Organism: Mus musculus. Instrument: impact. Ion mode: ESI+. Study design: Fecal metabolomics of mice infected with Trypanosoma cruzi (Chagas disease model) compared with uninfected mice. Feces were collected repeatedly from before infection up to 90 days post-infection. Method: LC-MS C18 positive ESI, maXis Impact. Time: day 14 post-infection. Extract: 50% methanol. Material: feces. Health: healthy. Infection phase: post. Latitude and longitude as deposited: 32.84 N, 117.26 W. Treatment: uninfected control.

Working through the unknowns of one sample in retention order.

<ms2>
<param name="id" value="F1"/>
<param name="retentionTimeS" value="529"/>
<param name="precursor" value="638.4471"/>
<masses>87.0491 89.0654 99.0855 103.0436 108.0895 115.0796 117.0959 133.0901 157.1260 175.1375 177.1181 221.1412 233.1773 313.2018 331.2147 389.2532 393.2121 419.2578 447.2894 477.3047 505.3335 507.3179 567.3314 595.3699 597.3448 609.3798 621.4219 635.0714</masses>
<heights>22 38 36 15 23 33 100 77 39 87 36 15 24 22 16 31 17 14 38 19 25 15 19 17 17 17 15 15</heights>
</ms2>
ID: Losses from the precursor: NH3 to 621.4219. Formula: undetermined. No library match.

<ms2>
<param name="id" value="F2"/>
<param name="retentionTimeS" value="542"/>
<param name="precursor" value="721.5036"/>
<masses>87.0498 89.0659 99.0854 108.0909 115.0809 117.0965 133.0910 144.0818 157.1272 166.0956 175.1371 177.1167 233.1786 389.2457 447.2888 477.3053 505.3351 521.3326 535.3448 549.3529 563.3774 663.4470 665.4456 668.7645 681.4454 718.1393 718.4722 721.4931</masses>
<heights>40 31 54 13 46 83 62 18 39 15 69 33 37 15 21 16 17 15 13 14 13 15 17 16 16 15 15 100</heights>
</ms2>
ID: Losses from the precursor: C4H8 to 665.4456. Low-mass fragments fit 144.0818 C10H10N+. Formula: undetermined. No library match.

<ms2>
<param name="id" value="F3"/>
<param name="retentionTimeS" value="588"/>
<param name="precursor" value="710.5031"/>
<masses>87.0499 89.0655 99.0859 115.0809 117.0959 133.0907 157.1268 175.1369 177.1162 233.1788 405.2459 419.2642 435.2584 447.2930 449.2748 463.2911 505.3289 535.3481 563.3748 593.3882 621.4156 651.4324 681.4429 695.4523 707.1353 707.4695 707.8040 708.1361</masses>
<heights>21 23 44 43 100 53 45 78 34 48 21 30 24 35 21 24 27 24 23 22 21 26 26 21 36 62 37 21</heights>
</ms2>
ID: Losses from the precursor: C3H9N to 651.4324. Formula: undetermined. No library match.

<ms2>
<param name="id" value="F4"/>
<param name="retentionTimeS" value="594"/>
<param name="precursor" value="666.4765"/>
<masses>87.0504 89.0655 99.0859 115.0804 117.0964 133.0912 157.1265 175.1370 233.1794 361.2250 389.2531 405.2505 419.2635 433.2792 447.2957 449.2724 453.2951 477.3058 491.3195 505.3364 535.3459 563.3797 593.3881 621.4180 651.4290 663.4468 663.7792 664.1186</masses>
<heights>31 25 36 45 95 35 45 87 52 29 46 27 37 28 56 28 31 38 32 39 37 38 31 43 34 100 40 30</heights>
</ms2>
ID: Losses from the precursor: C2H7N to 621.4180. Formula: undetermined. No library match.

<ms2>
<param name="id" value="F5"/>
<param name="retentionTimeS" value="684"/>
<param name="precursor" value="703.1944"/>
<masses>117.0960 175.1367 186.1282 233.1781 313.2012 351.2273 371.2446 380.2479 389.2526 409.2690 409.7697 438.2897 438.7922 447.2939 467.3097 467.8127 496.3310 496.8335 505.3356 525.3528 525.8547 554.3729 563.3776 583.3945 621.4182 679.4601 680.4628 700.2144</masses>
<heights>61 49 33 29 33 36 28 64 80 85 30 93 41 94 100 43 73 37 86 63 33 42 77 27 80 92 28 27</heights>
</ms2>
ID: Formula: undetermined. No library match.

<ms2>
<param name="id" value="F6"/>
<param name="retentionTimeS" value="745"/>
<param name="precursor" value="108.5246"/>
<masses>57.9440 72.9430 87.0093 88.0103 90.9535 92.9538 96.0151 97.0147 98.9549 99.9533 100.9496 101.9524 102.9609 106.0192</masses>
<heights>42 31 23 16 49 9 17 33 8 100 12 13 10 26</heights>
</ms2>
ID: Reads as inorganic or metal-containing ion. Estimated probability 0.80.

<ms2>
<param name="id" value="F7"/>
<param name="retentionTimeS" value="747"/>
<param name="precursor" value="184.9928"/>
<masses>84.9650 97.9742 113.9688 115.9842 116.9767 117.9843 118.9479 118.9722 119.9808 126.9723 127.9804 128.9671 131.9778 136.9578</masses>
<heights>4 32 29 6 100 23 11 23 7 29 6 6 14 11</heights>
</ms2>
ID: Reads as inorganic or metal-containing ion. Estimated probability 0.80.

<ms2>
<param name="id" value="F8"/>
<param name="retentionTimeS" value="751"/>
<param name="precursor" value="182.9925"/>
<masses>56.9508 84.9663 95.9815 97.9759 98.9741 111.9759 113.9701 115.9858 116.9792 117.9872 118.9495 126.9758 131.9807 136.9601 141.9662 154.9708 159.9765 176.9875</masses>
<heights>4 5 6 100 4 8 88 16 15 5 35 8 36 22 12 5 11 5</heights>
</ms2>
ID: Reads as inorganic or metal-containing ion. Estimated probability 0.80.
